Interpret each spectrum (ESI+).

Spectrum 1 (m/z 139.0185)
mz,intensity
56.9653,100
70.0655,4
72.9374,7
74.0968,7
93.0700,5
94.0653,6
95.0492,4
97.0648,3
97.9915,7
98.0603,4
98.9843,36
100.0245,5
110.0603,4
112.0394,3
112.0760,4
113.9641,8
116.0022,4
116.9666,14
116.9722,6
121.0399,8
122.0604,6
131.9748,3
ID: Reads as inorganic or metal-containing ion. This scan alone may not settle the call. (p = 0.77). Retention time: 2.2 min.

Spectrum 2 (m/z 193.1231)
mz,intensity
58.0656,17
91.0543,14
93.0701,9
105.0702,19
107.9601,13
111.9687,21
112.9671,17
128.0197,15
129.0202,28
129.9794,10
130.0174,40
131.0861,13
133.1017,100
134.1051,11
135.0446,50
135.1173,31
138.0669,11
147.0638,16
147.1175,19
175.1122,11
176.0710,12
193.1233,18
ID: Composition C12H17O2+; not identified further. This scan alone may not settle the call. (p = 0.93). Retention time: 2.2 min.
Assigned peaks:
193.1233: C12H17O2+ precursor
175.1122: C12H15O+ (H2O lost)
147.1175: C11H15+ (CH2O2 lost)
135.1173: C10H15+ (C2H2O2 lost)
135.0446: C8H7O2+ (C4H10 lost)
133.1017: C10H13+ (C2H4O2 lost)
131.0861: C10H11+ (C2H6O2 lost)
105.0702: C8H9+ (C4H8O2 lost)
93.0701: C7H9+
91.0543: C7H7+
Chance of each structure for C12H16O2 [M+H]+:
Dimethylbenzylcarbinyl acetate, CC(=O)OC(C)(C)Cc1ccccc1 (9%)
CC(=O)OC1CC2CC1C1CC=CC21 (6%)
none of these (85%)

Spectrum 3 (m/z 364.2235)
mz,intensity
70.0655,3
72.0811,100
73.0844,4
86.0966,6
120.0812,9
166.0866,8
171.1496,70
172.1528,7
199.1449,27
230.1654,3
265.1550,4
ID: Likely Val-Val-Phe, CC(C)C(N)C(=O)NC(C(=O)NC(Cc1ccccc1)C(=O)O)C(C)C or a close isomer (C19H29N3O4, [M+H]+). (p = 0.75). Retention time: 2.3 min.
Assigned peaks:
199.1449: C10H19N2O2+
171.1496: C9H19N2O+
166.0866: C9H12NO2+
120.0812: C8H10N+
86.0966: C5H12N+
72.0811: C4H10N+
Chance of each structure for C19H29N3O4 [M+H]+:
Val-Val-Phe, CC(C)C(N)C(=O)NC(C(=O)NC(Cc1ccccc1)C(=O)O)C(C)C (75%)
none of these (25%)

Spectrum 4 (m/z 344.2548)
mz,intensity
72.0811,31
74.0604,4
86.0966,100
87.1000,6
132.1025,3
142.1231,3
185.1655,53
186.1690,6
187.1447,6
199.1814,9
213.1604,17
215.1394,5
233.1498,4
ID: Tentatively Val-Leu-Ile, CCC(C)C(NC(=O)C(CC(C)C)NC(=O)C(N)C(C)C)C(=O)O or a related isomer (C17H33N3O4, [M+H]+). Likely class: Polypeptides. (p = 0.52). Retention time: 2.3 min.
Assigned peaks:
215.1394: C10H19N2O3+
213.1604: C11H21N2O2+
199.1814: C11H23N2O+
187.1447: C9H19N2O2+
185.1655: C10H21N2O+
86.0966: C5H12N+
72.0811: C4H10N+
Chance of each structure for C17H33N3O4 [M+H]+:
Val-Ile-Ile, CCC(C)C(NC(=O)C(NC(=O)C(N)C(C)C)C(C)CC)C(=O)O (6%)
Val-Ile-Leu, CCC(C)C(NC(=O)C(N)C(C)C)C(=O)NC(CC(C)C)C(=O)O (4%)
Val-Leu-Ile, CCC(C)C(NC(=O)C(CC(C)C)NC(=O)C(N)C(C)C)C(=O)O (3%)
none of these (87%)

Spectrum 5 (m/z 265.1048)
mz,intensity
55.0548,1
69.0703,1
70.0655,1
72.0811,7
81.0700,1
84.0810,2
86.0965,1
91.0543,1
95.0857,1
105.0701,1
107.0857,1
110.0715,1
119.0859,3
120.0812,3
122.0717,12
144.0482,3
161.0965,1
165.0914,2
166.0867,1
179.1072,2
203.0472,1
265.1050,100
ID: By mass alone: 122.0717 C6H8N3+, 120.0812 C8H10N+, 119.0859 C9H11+, 110.0715 C5H8N3+, 107.0857 C8H11+, 105.0701 C8H9+, 95.0857 C7H11+, 91.0543 C7H7+, 86.0965 C5H12N+, 84.0810 C5H10N+, 81.0700 C6H9+, 72.0811 C4H10N+, 70.0655 C4H8N+, 69.0703 C5H9+, 55.0548 C4H7+. Candidate ion formulas, none certain: C10H13N6O3+, score 0.09. Retention time: 2.3 min.

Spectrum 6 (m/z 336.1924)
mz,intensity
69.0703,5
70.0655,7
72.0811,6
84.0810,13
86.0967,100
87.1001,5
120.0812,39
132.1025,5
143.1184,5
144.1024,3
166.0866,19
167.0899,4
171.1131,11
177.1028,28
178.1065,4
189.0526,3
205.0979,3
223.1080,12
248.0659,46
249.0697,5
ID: Tentatively Ile-Gly-Phe, CCC(C)C(N)C(=O)NCC(=O)NC(Cc1ccccc1)C(=O)O or a related isomer (C17H25N3O4, [M+H]+). Likely class: Polypeptides. (p = 0.58). Retention time: 2.3 min.
Assigned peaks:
223.1080: C11H15N2O3+
177.1028: C10H13N2O+
171.1131: C8H15N2O2+
166.0866: C9H12NO2+
143.1184: C7H15N2O+
132.1025: C6H14NO2+
120.0812: C8H10N+
86.0967: C5H12N+
84.0810: C5H10N+
72.0811: C4H10N+
70.0655: C4H8N+
69.0703: C5H9+
Chance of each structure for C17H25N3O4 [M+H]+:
Ile-Gly-Phe, CCC(C)C(N)C(=O)NCC(=O)NC(Cc1ccccc1)C(=O)O (58%)
Leu-Gly-Phe, CC(C)CC(N)C(=O)NCC(=O)NC(Cc1ccccc1)C(=O)O (15%)
none of these (27%)

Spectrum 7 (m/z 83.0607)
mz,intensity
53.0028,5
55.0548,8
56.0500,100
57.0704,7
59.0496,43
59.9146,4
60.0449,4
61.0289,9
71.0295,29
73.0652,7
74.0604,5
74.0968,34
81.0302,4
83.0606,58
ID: Ion formula probably C4H7N2+. Retention time: 2.3 min.

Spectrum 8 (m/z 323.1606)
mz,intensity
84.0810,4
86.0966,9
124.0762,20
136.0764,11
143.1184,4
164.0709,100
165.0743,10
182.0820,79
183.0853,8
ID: Ion formula probably C16H23N2O5+. (p = 0.51). Retention time: 2.3 min.
Assigned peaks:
182.0820: C9H12NO3+
164.0709: C9H10NO2+
143.1184: C7H15N2O+
136.0764: C8H10NO+
124.0762: C7H10NO+
86.0966: C5H12N+
84.0810: C5H10N+

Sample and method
Species: Mus musculus
Mass spectrometer: Q-Exactive
Sample metadata: material: feces
Project: assorted dataset
Accession: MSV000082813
